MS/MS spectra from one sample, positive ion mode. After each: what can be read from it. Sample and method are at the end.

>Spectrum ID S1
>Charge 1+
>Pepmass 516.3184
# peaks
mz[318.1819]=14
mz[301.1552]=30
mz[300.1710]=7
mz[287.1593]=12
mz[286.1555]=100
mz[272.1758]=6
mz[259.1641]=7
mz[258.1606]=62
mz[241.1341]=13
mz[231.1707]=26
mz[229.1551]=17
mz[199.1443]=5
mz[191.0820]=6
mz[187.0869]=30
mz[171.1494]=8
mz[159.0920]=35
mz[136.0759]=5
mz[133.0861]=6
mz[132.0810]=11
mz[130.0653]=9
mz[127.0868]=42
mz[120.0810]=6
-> Fragments with one fitting formula: 171.1494 C9H19N2O+, 159.0920 C10H11N2+, 132.0810 C9H10N+, 130.0653 C9H8N+, 127.0868 C6H11N2O+. Formula candidates: C27H42N5O5+ (score 0.25, explains 100%). tR 3.8 min.

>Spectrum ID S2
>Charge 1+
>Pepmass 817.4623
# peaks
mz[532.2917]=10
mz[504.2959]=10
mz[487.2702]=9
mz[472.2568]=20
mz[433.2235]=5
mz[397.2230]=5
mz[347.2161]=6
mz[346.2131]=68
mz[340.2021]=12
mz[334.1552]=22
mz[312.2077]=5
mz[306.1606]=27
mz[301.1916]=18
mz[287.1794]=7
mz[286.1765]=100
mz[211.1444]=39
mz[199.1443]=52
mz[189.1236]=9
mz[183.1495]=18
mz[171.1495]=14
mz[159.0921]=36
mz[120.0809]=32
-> Fragments with one fitting formula: 171.1495 C9H19N2O+, 159.0921 C10H11N2+. tR 4.5 min.

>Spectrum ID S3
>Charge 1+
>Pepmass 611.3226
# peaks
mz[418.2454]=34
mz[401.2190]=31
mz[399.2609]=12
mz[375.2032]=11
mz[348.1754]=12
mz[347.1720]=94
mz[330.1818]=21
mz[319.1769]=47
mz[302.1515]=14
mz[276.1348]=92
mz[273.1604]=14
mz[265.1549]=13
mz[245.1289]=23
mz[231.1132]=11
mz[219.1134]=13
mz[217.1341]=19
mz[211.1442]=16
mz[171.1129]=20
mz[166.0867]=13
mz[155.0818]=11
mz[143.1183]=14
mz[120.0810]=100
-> Fragments with one fitting formula: 171.1129 C8H15N2O2+, 166.0867 C9H12NO2+, 155.0818 C7H11N2O2+, 143.1183 C7H15N2O+. tR 3.7 min.

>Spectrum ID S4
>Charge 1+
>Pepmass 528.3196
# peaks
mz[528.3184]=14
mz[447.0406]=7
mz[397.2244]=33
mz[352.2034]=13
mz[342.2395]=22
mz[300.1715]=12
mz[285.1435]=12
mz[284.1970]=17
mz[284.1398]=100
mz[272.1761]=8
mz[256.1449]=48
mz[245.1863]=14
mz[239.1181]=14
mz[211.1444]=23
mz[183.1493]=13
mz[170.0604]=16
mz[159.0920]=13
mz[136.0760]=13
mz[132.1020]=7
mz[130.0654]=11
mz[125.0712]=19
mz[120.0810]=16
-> Fragments with one fitting formula: 159.0920 C10H11N2+, 132.1020 C6H14NO2+, 130.0654 C9H8N+, 125.0712 C6H9N2O+. Formula candidates: C28H42N5O5+ (score 0.17, explains 100%). tR 4.1 min.

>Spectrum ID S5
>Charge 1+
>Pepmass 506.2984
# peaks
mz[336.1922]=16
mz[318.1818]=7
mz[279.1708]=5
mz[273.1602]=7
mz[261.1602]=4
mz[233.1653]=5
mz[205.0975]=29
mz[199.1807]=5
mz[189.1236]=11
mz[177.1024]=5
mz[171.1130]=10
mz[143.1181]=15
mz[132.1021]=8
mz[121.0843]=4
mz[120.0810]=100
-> Tentatively CC(C)CC(NC(=O)CN)C(=O)NC(CC(C)C)C(=O)NCC(=O)NC(Cc1ccccc1)C(=O)O or a related isomer (C25H39N5O6, [M+H]+). Likely class: Polypeptides. tR 4.0 min.
Peaks: 132.1021 C6H14NO2+; 143.1181 C7H15N2O+; 171.1130 C8H15N2O2+; 177.1024 C10H13N2O+; 189.1236 C8H17N2O3+; 199.1807 C11H23N2O+; 205.0975 C11H13N2O2+; 233.1653 C14H21N2O+; 261.1602 C15H21N2O2+; 273.1602 C16H21N2O2+; 279.1708 C15H23N2O3+; 318.1818 C17H24N3O3+; 336.1922 C17H26N3O4+

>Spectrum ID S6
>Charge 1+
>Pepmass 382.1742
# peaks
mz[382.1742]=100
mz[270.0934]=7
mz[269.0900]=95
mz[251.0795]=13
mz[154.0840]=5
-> Tentatively CCCCC(NC(=O)C(Cc1c[nH]c2ccccc12)NC(C)=O)C(=O)O or a related isomer (C19H25N3O4, [M+Na]+). Likely class: Carboxylic acids and derivatives. This ion alone may not settle the call. tR 4.2 min.
Peaks: 154.0840 C6H13NNaO2+; 251.0795 C13H12N2NaO2+; 269.0900 C13H14N2NaO3+; 382.1742 C19H25N3NaO4+ precursor

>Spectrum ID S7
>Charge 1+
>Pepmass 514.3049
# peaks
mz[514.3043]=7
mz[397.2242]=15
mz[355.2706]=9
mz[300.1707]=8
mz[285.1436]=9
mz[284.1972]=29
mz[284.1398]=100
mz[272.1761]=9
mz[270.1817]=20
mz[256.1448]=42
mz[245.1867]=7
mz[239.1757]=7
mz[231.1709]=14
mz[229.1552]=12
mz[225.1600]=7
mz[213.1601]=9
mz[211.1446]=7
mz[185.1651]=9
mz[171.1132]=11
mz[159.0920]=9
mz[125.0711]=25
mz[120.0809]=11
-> Fragments with one fitting formula: 171.1132 C8H15N2O2+, 159.0920 C10H11N2+, 125.0711 C6H9N2O+. tR 3.7 min.

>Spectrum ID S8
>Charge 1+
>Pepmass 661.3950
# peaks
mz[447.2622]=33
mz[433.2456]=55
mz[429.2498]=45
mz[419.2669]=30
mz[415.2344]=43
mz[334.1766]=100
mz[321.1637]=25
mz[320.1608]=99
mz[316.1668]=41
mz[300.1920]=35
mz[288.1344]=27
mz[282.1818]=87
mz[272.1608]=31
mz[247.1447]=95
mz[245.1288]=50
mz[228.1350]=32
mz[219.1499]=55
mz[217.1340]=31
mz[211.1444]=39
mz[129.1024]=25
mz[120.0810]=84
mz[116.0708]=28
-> Fragments with one fitting formula: 116.0708 C5H10NO2+. tR 3.6 min.

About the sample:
Species: Rhodococcus sp. OK270
Instrument: Q Exactive
Sample: material: culture supernatant; medium: R2A; extract: methanol-water (1:1); strain: Rhodococcus sp. OK270; method: C18 reverse phase, positive mode, Q Exactive
Title: Populus trees 153 microbial isolates
Keywords: Populus tree, Plant-microbiome
